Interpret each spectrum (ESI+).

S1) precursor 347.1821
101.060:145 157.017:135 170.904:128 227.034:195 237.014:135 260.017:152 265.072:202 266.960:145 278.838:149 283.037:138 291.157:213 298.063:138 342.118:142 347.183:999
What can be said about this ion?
Low-mass fragments fit 101.060 C5H9O2+. No confident formula. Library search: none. Observed at 332 s.

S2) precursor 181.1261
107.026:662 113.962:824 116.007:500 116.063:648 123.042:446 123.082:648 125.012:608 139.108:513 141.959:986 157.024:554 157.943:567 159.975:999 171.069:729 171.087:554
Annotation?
No confident formula. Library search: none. Observed at 300 s.

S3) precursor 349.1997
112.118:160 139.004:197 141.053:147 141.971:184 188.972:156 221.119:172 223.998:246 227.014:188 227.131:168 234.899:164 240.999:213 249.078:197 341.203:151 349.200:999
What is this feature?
Best ion formula, uncertain: C18H30NaO5+. The call may need more than this one scan. Some main peaks are unassigned, so the spectrum may be mixed. Observed at 321 s.

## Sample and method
Mass spectrometer: maXis 4G
This injection: run type: blank
Data set: Nobel twin study blood plasma
